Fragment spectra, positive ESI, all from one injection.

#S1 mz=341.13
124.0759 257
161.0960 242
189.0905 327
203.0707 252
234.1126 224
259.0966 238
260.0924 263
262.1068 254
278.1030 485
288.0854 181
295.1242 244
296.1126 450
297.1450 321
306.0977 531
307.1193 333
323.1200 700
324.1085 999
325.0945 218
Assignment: Reads as metal adduct ion. (p = 0.65). tR 2.3 min.

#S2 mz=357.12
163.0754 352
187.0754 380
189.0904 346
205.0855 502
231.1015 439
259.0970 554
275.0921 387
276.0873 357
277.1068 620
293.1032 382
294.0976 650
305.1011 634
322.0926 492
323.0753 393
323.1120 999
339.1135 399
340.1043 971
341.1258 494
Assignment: Reads as calcium adduct ion (CaC13H23N3O6+). (p = 0.64). tR 2.3 min.

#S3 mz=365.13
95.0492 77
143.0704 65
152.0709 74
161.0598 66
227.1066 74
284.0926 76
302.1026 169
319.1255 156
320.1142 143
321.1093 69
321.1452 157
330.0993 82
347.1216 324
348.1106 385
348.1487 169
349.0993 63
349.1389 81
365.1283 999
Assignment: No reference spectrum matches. Formula: undetermined. Low-mass fragments fit 152.0709 C8H10NO2+, 143.0704 C7H11O3+, 95.0492 C6H7O+. tR 2.3 min.

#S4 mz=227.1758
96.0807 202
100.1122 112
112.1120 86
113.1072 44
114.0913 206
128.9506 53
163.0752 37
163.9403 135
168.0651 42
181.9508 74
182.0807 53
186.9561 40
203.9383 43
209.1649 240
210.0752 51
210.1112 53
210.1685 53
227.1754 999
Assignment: The ion at 114.0913 would be the monomer if this is a proton-bound dimer. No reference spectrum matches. Formula: undetermined. Low-mass fragments fit 114.0913 C6H12NO+, 113.1072 C6H13N2+, 112.1120 C7H14N+, 100.1122 C6H14N+, 96.0807 C6H10N+. tR 2.5 min.

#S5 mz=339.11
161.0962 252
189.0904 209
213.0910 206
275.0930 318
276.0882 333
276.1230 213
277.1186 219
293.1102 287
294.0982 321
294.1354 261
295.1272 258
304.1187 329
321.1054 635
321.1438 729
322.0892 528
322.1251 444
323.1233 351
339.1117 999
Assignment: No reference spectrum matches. Formula: undetermined. tR 2.1 min.

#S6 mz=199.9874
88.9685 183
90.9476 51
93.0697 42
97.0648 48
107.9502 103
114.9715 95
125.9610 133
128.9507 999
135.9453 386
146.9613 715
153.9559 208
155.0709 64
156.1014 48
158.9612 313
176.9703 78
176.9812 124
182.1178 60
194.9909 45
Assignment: Reads as inorganic or metal-containing ion. (p = 0.80). tR 2.4 min.

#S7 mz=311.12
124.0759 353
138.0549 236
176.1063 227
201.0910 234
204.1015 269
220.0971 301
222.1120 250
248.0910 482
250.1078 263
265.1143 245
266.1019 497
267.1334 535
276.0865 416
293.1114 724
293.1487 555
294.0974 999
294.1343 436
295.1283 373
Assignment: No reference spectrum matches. Formula: undetermined. Low-mass fragments fit 138.0549 C7H8NO2+, 124.0759 C7H10NO+. tR 2.3 min.

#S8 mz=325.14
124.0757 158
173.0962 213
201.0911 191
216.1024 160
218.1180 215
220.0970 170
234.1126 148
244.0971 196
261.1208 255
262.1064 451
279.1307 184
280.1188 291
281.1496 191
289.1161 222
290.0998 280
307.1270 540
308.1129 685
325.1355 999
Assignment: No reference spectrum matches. Formula: undetermined. Low-mass fragments fit 124.0757 C7H10NO+. tR 2.4 min.

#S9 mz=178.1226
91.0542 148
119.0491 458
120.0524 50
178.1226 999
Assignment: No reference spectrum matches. Formula: undetermined. Low-mass fragments fit 91.0542 C7H7+. tR 2.4 min.

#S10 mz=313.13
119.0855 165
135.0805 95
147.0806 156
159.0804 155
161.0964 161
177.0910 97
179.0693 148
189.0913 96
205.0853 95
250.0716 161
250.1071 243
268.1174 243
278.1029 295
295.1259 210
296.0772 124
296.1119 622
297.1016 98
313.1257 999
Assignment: Reads as calcium adduct ion (CaC12H23N3O4+). (p = 0.53). tR 2.4 min.

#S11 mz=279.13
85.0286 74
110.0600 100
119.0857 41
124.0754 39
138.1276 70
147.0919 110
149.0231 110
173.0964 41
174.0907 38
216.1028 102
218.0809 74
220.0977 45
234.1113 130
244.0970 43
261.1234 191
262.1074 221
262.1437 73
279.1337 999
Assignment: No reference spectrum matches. Formula: undetermined. Low-mass fragments fit 138.1276 C9H16N+, 119.0857 C9H11+, 110.0600 C6H8NO+, 85.0286 C4H5O2+. tR 2.3 min.

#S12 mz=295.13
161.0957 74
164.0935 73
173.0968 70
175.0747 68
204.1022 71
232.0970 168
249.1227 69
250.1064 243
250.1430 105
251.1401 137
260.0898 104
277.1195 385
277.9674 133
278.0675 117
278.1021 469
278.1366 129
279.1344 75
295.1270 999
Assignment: Reads as calcium adduct ion (CaC11H24N2O3Na+). (p = 0.54). tR 2.1 min.

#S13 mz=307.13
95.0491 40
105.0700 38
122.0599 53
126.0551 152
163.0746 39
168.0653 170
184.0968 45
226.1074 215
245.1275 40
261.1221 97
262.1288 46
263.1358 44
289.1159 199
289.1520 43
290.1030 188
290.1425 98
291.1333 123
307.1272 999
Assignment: Reads as calcium adduct ion (CaC12H24N2O3Na+). (p = 0.53). tR 2.2 min.

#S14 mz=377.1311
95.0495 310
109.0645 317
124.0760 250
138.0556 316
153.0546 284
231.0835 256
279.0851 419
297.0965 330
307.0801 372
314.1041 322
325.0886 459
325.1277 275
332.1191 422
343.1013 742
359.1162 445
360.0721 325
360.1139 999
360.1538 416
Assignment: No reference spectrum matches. Formula: undetermined. Low-mass fragments fit 153.0546 C8H9O3+, 138.0556 C7H8NO2+, 124.0760 C7H10NO+, 95.0495 C6H7O+. tR 2.1 min.

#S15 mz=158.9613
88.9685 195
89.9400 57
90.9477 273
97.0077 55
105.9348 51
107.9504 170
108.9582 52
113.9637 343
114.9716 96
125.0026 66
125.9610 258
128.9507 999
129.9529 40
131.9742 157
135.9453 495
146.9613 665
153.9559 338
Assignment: Reads as inorganic or metal-containing ion. (p = 0.80). tR 2.3 min.

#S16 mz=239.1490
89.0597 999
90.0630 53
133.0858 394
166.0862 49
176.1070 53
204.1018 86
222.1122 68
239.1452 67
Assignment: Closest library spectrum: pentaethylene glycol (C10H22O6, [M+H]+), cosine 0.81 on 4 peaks; too weak to name it. Formula: undetermined. Low-mass fragments fit 89.0597 C4H9O2+. tR 2.4 min.

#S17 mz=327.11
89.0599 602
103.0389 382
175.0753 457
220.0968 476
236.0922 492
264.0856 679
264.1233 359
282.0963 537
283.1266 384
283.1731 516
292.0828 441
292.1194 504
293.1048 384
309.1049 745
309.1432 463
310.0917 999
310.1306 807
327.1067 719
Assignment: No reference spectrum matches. Formula: undetermined. Low-mass fragments fit 103.0389 C4H7O3+, 89.0599 C4H9O2+. tR 2.2 min.

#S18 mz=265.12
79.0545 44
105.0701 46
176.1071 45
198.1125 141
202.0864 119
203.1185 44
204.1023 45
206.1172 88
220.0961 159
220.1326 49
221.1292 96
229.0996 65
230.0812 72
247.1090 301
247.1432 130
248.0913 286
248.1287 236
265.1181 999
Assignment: Reads as calcium adduct ion (CaC10H22N2O2Na+). (p = 0.61). tR 2.4 min.

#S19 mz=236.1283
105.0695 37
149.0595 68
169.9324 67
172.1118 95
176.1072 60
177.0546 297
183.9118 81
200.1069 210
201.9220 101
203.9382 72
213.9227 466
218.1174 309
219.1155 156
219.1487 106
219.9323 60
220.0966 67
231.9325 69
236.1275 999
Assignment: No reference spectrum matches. Formula: undetermined. Low-mass fragments fit 172.1118 C12H14N+, 105.0695 C8H9+. tR 2.4 min.

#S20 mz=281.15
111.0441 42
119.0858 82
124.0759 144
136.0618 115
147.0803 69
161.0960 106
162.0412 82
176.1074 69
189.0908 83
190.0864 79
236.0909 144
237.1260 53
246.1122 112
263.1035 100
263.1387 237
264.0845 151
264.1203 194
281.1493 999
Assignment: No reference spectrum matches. Formula: undetermined. Low-mass fragments fit 136.0618 C5H6N5+, 124.0759 C7H10NO+, 119.0858 C9H11+, 111.0441 C6H7O2+. tR 2.5 min.

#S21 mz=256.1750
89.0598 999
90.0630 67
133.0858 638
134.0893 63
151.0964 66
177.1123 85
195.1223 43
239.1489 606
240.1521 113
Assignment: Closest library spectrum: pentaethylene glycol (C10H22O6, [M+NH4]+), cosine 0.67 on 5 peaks; too weak to name it. Formula: undetermined. tR 2.4 min.

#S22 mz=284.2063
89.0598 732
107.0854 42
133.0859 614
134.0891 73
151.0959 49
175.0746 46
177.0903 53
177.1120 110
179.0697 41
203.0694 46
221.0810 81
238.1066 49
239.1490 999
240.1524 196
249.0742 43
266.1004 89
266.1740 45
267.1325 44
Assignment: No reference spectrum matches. Formula: undetermined. tR 2.5 min.

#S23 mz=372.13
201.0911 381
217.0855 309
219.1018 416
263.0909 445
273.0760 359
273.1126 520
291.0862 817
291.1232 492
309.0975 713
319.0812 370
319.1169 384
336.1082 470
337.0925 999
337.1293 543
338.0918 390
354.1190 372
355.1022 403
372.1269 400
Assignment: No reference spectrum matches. Formula: undetermined. tR 2.3 min.

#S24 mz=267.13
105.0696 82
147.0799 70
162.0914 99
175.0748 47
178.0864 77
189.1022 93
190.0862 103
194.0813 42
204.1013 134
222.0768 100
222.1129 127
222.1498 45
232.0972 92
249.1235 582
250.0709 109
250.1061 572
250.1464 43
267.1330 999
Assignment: Reads as calcium adduct ion (CaC10H27O3S+). (p = 0.57). tR 2.3 min.

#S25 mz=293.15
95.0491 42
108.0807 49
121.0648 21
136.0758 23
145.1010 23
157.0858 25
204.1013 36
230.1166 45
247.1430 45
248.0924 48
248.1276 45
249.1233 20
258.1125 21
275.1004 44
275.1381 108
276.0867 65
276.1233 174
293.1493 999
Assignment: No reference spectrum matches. Formula: undetermined. Low-mass fragments fit 145.1010 C11H13+, 136.0758 C8H10NO+, 121.0648 C8H9O+, 108.0807 C7H10N+, 95.0491 C6H7O+. tR 2.4 min.

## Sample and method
Source given for the study: environmental samples
Instrument: Q Exactive
Preparation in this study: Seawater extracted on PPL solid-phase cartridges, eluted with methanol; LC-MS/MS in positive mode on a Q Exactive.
This injection: extract: PPL solid-phase extraction; method: positive mode; material: seawater dissolved organic matter
Project: Marine DOM Hawaii K-Bay Survey
